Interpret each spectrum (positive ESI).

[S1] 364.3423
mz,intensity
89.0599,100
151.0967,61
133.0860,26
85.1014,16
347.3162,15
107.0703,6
Neutral losses: NH3 to 347.3162. Peaks explained: 347.3162 C20H43O4+, 151.0967 C6H15O4+, 107.0703 C4H11O3+, 85.1014 C6H13+. Tentatively 2-[2-(2-tetradecoxyethoxy)ethoxy]ethanol, CCCCCCCCCCCCCCOCCOCCOCCO or a related isomer (C20H42O4, [M+NH4]+). (p = 0.61). Retention 626 s.
Structure candidates for C20H42O4 [M+NH4]+, most likely first: 2-[2-(2-tetradecoxyethoxy)ethoxy]ethanol, CCCCCCCCCCCCCCOCCOCCOCCO 0.61 | something else 0.39

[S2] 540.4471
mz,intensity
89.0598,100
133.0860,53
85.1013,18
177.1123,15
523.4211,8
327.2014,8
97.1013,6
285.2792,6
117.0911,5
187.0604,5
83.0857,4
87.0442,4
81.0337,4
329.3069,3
Assigned ions: 523.4211 C28H59O8+, 327.2014 C14H31O8+, 97.1013 C7H13+, 85.1013 C6H13+. Tentatively CCCCCCCCCCCCCCOCCOCCOCCOCCOCCOCCOCCO or a related isomer (C28H58O8, [M+NH4]+). Likely class: Organooxygen compounds. (p = 0.52). Retention 627 s.
Structure candidates for C28H58O8 [M+NH4]+, most likely first: CCCCCCCCCCCCCCOCCOCCOCCOCCOCCOCCOCCO 0.52 | something else 0.48

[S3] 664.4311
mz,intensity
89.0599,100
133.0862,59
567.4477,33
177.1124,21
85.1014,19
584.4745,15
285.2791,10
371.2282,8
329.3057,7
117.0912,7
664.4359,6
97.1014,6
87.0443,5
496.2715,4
Neutral losses: SO3 to 584.4745. Assigned ions: 133.0862 C6H13O3+, 89.0599 C4H9O2+. Tentatively CCCCCCCCCCCCCCOCCOCCOCCOCCOCCOCCOCCOCCOS(=O)(=O)O or a related isomer (C30H62O12S, [M+NH4]+). Likely class: Organic sulfuric acids and derivatives. (p = 0.70). Retention 655 s.
Structure candidates for C30H62O12S [M+NH4]+, most likely first: CCCCCCCCCCCCCCOCCOCCOCCOCCOCCOCCOCCOCCOS(=O)(=O)O 0.70 | something else 0.30

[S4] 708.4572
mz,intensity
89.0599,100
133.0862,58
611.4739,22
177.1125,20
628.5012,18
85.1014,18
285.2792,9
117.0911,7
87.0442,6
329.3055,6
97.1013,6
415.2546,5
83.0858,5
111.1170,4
Neutral losses: SO3 to 628.5012. Fragment formulas: 611.4739 C32H67O10+, 285.2792 C18H37O2+, 177.1125 C8H17O4+, 133.0862 C6H13O3+, 89.0599 C4H9O2+, 85.1014 C6H13+. Ion C32H70NO13S+, likely [M+NH4]+ of C32H66O13S; structure open. Likely class: Organic sulfuric acids and derivatives. (p = 0.86). Retention 659 s.
Structure candidates for C32H66O13S [M+NH4]+, most likely first: CCCCCCCCCCCCCCOCCOCCOCCOCCOCCOCCOCCOCCOCCOS(=O)(=O)O 0.50 | something else 0.50

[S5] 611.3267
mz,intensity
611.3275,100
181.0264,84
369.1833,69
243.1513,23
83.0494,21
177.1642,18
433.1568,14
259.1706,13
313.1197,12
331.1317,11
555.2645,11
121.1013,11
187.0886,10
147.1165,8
Neutral losses: C4H8 to 555.2645. Fragments with one fitting formula: 147.1165 C11H15+, 121.1013 C9H13+, 83.0494 C5H7O+. No confident formula. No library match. Retention 672 s.

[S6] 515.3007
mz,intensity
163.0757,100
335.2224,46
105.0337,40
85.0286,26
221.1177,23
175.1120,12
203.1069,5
Fragments: 335.2224 C20H31O4+, 163.0757 C10H11O2+. Ion formula probably C30H43O7+. (p = 0.58). Retention 675 s.

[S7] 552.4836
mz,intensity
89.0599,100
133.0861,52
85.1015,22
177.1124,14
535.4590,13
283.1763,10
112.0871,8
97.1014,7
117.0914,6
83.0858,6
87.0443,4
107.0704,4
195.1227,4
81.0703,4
Assigned ions: 535.4590 C30H63O7+, 283.1763 C12H27O7+, 85.1015 C6H13+. Tentatively CCCCCCCCCCCCCCCCCCOCCOCCOCCOCCOCCOCCO or a related isomer (C30H62O7, [M+NH4]+). (p = 0.63). Retention 679 s.
Structure candidates for C30H62O7 [M+NH4]+, most likely first: CCCCCCCCCCCCCCCCCCOCCOCCOCCOCCOCCOCCO 0.63 | something else 0.37

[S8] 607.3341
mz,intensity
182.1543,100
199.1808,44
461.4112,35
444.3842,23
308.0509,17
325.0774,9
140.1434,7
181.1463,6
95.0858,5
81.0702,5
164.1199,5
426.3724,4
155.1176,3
Fragments with one fitting formula: 140.1434 C9H18N+, 95.0858 C7H11+, 81.0702 C6H9+. No confident formula. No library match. Retention 681 s.

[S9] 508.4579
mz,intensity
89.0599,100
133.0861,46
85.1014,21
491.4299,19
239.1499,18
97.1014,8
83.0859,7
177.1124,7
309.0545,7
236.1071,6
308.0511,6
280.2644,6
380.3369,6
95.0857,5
Peaks explained: 491.4299 C28H59O6+, 239.1499 C10H23O6+, 97.1014 C7H13+, 95.0857 C7H11+, 85.1014 C6H13+, 83.0859 C6H11+. Tentatively 2-[2-[2-[2-(2-octadecoxyethoxy)ethoxy]ethoxy]ethoxy]ethanol, CCCCCCCCCCCCCCCCCCOCCOCCOCCOCCOCCO or a related isomer (C28H58O6, [M+NH4]+). Likely class: Organooxygen compounds. (p = 0.58). Retention 681 s.
Structure candidates for C28H58O6 [M+NH4]+, most likely first: 2-[2-[2-[2-(2-octadecoxyethoxy)ethoxy]ethoxy]ethoxy]ethanol, CCCCCCCCCCCCCCCCCCOCCOCCOCCOCCOCCO 0.58 | something else 0.42

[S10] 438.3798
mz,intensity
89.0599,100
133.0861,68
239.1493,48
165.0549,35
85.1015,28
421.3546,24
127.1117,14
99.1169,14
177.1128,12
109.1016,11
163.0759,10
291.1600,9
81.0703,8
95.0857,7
Main product ions: 239.1493 C10H23O6+, 127.1117 C8H15O+, 99.1169 C7H15+, 85.1015 C6H13+. Ion formula probably C23H52NO6+. (p = 0.60). Retention 681 s.
Structure candidates for C23H48O6 [M+NH4]+, most likely first: 2-[2-[2-[2-(2-tridecoxyethoxy)ethoxy]ethoxy]ethoxy]ethanol, CCCCCCCCCCCCCOCCOCCOCCOCCOCCO 0.37 | something else 0.63

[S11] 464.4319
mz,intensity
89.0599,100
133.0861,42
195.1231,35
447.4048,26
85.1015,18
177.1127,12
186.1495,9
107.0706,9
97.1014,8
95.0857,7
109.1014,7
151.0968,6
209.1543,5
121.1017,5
Neutral losses: NH3 to 447.4048. Assigned ions: 447.4048 C26H55O5+, 195.1231 C8H19O5+, 186.1495 C10H20NO2+, 85.1015 C6H13+. Tentatively 2-[2-[2-(2-octadecoxyethoxy)ethoxy]ethoxy]ethanol, CCCCCCCCCCCCCCCCCCOCCOCCOCCOCCO or a related isomer (C26H54O5, [M+NH4]+). Likely class: Organooxygen compounds. (p = 0.67). Retention 682 s.
Structure candidates for C26H54O5 [M+NH4]+, most likely first: 2-[2-[2-(2-octadecoxyethoxy)ethoxy]ethoxy]ethanol, CCCCCCCCCCCCCCCCCCOCCOCCOCCOCCO 0.67 | something else 0.33

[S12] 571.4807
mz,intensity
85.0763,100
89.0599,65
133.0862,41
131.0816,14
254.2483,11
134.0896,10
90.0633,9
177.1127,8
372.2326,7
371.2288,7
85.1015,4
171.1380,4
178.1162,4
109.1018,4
Fragments with one fitting formula: 133.0862 C6H13O3+, 131.0816 C5H11N2O2+, 89.0599 C4H9O2+, 85.0763 C4H9N2+. No confident formula. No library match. Retention 683 s.

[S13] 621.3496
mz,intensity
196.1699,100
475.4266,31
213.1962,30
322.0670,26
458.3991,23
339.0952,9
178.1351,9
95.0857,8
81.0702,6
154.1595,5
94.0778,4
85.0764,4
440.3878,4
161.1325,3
Fragments with one fitting formula: 154.1595 C10H20N+, 95.0857 C7H11+, 81.0702 C6H9+. No confident formula. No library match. Retention 689 s.

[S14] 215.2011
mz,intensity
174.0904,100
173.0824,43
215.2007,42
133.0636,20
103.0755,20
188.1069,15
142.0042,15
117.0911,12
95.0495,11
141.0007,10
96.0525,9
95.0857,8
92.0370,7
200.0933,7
Ion formula probably C13H27O2+. The call may need more than this one scan. Some main peaks are unassigned, so the spectrum may be mixed. Retention 697 s.

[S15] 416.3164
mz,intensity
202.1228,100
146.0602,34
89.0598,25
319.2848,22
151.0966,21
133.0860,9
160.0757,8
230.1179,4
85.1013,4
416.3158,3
Main product ions: 202.1228 C13H16NO+, 160.0757 C10H10NO+, 146.0602 C9H8NO+. Ion C26H42NO3+, likely [M+H]+ of C26H41NO3; structure open. (p = 0.84). Retention 735 s.
Structure candidates for C26H41NO3 [M+H]+, most likely first: CCCCCCCCCCCCOC(=O)C(CC(C)C)N1Cc2ccccc2C1=O (in silico) 0.10 | something else 0.90

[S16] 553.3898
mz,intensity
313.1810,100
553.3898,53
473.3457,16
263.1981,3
Ion formula probably C35H53O5+. (p = 0.72). Retention 750 s.
Structure candidates for C35H52O5 [M+H]+, most likely first: 8-Hydroxyhyperforin 8,1-hemiacetal, CC(C)=CCCC1(C)C(CC=C(C)C)CC2(CC=C(C)C)C(=O)C3(CC=C(C)C)OC2(O)C1(C(=O)C(C)C)C3=O 0.28 | something else 0.72

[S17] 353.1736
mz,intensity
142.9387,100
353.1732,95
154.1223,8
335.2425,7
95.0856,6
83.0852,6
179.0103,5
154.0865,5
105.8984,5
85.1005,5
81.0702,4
Fragments with one fitting formula: 95.0856 C7H11+, 83.0852 C6H11+. No confident formula. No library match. Retention 769 s.

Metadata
Source given for the study: environmental samples
Acquired on: Q Exactive
Sample: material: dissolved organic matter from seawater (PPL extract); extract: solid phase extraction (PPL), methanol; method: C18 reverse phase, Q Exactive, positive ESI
Data set: Lab ETNP 2017 and 2018
